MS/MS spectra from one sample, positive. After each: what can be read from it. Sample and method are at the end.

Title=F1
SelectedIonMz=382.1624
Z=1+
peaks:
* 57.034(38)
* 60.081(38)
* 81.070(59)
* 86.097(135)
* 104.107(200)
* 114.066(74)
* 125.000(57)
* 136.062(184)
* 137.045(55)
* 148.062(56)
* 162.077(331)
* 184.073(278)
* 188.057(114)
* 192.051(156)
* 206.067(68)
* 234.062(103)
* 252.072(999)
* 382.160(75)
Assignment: Ranked ion formulas (unconfirmed): C15H29NO8P+ (90% of fragment height). Under C15H29NO8P+: fragment formulas: 188.057 C7H10NO5+, 184.073 C5H15NO4P+, 162.077 C6H12NO4+, 148.062 C5H10NO4+, 137.045 C4H9O5+, 136.062 C4H10NO4+, 125.000 C2H6O4P+, 104.107 C5H14NO+, 86.097 C5H12N+, 81.070 C6H9+. Elutes at 36 s.

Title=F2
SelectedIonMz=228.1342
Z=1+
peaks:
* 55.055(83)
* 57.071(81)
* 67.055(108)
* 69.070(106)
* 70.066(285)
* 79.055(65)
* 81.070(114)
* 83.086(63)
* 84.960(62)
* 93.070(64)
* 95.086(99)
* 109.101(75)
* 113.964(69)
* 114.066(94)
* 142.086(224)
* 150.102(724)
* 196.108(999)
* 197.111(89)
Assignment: Ranked ion formulas (unconfirmed): C10H18N3O3+ (89% of fragment height). Top candidate: [M+H]+ of C10H17N3O3. Under C10H18N3O3+: fragment formulas: 196.108 C9H14N3O2+, 150.102 C8H12N3+, 142.086 C7H12NO2+, 114.066 C4H8N3O+, 109.101 C8H13+, 95.086 C7H11+, 93.070 C7H9+, 83.086 C6H11+, 81.070 C6H9+, 79.055 C6H7+, 70.066 C4H8N+, 69.070 C5H9+, 67.055 C5H7+, 57.071 C4H9+, 55.055 C4H7+. Neutral losses: CH4O to 196.108. Elutes at 49 s.

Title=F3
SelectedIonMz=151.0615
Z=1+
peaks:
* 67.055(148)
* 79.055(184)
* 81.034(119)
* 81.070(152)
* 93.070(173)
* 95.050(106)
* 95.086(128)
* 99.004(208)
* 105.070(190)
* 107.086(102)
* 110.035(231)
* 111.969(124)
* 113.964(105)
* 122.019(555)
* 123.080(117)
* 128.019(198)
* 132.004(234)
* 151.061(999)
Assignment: Low-mass fragments fit 110.035 C4H4N3O+, 105.070 C8H9+, 95.050 C6H7O+, 93.070 C7H9+, 81.070 C6H9+, 81.034 C5H5O+, 79.055 C6H7+. Elutes at 56 s.

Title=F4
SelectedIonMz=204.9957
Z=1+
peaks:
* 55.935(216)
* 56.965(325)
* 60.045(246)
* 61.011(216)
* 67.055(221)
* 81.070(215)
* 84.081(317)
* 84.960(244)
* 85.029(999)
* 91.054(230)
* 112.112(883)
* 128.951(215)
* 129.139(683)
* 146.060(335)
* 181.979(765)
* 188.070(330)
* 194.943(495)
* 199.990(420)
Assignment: Unassigned. Elutes at 99 s.

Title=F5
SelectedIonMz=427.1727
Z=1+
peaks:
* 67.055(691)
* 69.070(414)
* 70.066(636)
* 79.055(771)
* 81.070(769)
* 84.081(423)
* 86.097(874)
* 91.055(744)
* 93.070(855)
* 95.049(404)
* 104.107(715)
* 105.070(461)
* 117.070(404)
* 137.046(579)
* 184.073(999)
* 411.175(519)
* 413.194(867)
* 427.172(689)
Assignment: Low-mass fragments fit 117.070 C9H9+, 105.070 C8H9+, 104.107 C5H14NO+, 95.049 C6H7O+, 93.070 C7H9+, 91.055 C7H7+, 86.097 C5H12N+, 84.081 C5H10N+, 81.070 C6H9+, 79.055 C6H7+, 70.066 C4H8N+, 69.070 C5H9+, 67.055 C5H7+. Elutes at 147 s.

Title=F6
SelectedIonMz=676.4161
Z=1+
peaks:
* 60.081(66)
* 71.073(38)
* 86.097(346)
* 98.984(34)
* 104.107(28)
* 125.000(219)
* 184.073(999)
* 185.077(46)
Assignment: Tentatively the lipid PC 26:3;O2 (C34H62NO10P, [M+H]+). Elutes at 181 s.
Annotated peaks: m/z 60.081 C3H10N+; m/z 86.097 C5H12N+; m/z 125.000 C2H6O4P+; m/z 184.073 C5H15NO4P+

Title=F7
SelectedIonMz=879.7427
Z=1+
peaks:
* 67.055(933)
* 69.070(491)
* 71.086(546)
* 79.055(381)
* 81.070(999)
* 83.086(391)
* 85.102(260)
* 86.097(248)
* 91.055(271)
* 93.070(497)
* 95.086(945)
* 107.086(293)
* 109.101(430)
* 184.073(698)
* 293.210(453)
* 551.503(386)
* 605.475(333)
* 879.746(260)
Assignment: Low-mass fragments fit 109.101 C8H13+, 107.086 C8H11+, 95.086 C7H11+, 93.070 C7H9+, 91.055 C7H7+, 86.097 C5H12N+, 85.102 C6H13+, 83.086 C6H11+, 81.070 C6H9+, 79.055 C6H7+, 71.086 C5H11+, 69.070 C5H9+, 67.055 C5H7+. Elutes at 265 s.

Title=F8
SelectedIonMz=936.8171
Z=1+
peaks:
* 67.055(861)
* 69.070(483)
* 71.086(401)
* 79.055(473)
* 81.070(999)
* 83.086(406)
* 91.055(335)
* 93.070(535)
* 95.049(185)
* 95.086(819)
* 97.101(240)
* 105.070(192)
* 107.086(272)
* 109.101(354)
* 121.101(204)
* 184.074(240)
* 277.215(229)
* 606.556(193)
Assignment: Low-mass fragments fit 121.101 C9H13+, 109.101 C8H13+, 107.086 C8H11+, 105.070 C8H9+, 97.101 C7H13+, 95.086 C7H11+, 95.049 C6H7O+, 93.070 C7H9+, 91.055 C7H7+, 83.086 C6H11+, 81.070 C6H9+, 79.055 C6H7+, 71.086 C5H11+, 69.070 C5H9+, 67.055 C5H7+. Elutes at 292 s.

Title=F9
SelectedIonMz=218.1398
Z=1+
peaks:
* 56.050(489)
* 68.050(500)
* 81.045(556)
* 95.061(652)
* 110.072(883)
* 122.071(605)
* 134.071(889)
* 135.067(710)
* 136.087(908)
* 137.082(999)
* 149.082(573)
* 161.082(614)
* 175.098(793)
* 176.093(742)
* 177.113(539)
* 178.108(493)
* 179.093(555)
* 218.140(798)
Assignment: Best ion formula, uncertain: C11H16N5+. The call may need more than this one scan. Elutes at 317 s.
Annotated peaks: m/z 56.050 C3H6N+; m/z 68.050 C4H6N+; m/z 81.045 C4H5N2+; m/z 95.061 C5H7N2+; m/z 110.072 C5H8N3+; m/z 122.071 C6H8N3+ loss of C5H8N2; m/z 134.071 C7H8N3+ loss of C4H8N2; m/z 135.067 C6H7N4+ loss of C5H9N; m/z 136.087 C7H10N3+ loss of C4H6N2; m/z 137.082 C6H9N4+ loss of C5H7N; m/z 149.082 C7H9N4+ loss of C4H7N; m/z 161.082 C8H9N4+ loss of C3H7N; m/z 175.098 C9H11N4+ loss of C2H5N; m/z 176.093 C8H10N5+ loss of C3H6; m/z 178.108 C8H12N5+ loss of C3H4; m/z 218.140 C11H16N5+ (precursor)

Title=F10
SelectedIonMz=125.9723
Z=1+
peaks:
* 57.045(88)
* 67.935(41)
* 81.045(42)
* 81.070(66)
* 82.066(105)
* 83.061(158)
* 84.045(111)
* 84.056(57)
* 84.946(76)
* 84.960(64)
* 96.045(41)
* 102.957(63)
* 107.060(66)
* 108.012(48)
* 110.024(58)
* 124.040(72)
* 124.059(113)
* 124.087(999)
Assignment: Unknown. Elutes at 345 s.

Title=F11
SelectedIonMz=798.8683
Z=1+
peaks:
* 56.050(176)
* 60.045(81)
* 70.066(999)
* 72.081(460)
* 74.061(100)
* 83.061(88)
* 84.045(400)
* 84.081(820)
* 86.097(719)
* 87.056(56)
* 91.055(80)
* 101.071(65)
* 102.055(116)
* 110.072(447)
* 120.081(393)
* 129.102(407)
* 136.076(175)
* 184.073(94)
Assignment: Low-mass fragments fit 120.081 C8H10N+, 110.072 C5H8N3+, 102.055 C4H8NO2+, 101.071 C4H9N2O+, 91.055 C7H7+, 87.056 C3H7N2O+, 86.097 C5H12N+, 84.081 C5H10N+, 84.045 C4H6NO+, 83.061 C4H7N2+, 74.061 C3H8NO+, 72.081 C4H10N+, 70.066 C4H8N+, 60.045 C2H6NO+, 56.050 C3H6N+. Elutes at 359 s.

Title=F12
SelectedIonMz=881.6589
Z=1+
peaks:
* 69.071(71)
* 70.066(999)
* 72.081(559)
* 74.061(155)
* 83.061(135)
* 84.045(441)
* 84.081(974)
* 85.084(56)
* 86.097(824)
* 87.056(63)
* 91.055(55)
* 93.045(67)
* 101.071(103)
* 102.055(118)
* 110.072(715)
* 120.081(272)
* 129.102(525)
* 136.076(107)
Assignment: Low-mass fragments fit 120.081 C8H10N+, 110.072 C5H8N3+, 102.055 C4H8NO2+, 101.071 C4H9N2O+, 93.045 C5H5N2+, 91.055 C7H7+, 87.056 C3H7N2O+, 86.097 C5H12N+, 84.081 C5H10N+, 84.045 C4H6NO+, 83.061 C4H7N2+, 74.061 C3H8NO+, 72.081 C4H10N+, 70.066 C4H8N+, 69.071 C5H9+. Elutes at 359 s.

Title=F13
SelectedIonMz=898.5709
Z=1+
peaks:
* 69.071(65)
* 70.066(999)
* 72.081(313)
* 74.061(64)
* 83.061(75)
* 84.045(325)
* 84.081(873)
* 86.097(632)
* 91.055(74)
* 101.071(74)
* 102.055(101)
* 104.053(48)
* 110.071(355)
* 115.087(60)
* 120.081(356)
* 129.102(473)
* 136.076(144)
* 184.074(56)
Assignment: Low-mass fragments fit 120.081 C8H10N+, 115.087 C5H11N2O+, 110.071 C5H8N3+, 102.055 C4H8NO2+, 101.071 C4H9N2O+, 91.055 C7H7+, 86.097 C5H12N+, 84.081 C5H10N+, 84.045 C4H6NO+, 83.061 C4H7N2+, 74.061 C3H8NO+, 72.081 C4H10N+, 70.066 C4H8N+, 69.071 C5H9+. Elutes at 360 s.

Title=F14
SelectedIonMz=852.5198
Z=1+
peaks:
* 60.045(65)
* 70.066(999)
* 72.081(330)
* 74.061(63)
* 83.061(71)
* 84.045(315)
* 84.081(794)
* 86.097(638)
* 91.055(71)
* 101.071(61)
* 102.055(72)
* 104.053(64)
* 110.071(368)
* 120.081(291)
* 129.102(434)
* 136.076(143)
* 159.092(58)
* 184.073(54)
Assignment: Low-mass fragments fit 159.092 C10H11N2+, 120.081 C8H10N+, 110.071 C5H8N3+, 102.055 C4H8NO2+, 101.071 C4H9N2O+, 91.055 C7H7+, 86.097 C5H12N+, 84.081 C5H10N+, 84.045 C4H6NO+, 83.061 C4H7N2+, 74.061 C3H8NO+, 72.081 C4H10N+, 70.066 C4H8N+, 60.045 C2H6NO+. Elutes at 360 s.

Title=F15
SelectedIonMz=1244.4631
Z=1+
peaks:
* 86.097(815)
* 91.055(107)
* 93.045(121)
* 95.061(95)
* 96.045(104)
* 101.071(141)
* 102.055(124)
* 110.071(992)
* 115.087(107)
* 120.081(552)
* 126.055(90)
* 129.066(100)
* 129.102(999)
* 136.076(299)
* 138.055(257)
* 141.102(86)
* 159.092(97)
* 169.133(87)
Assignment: Low-mass fragments fit 159.092 C10H11N2+, 129.066 C5H9N2O2+, 120.081 C8H10N+, 115.087 C5H11N2O+, 110.071 C5H8N3+, 102.055 C4H8NO2+, 101.071 C4H9N2O+, 96.045 C5H6NO+, 95.061 C5H7N2+, 93.045 C5H5N2+, 91.055 C7H7+, 86.097 C5H12N+. Elutes at 362 s.

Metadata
MS platform: Q Exactive
This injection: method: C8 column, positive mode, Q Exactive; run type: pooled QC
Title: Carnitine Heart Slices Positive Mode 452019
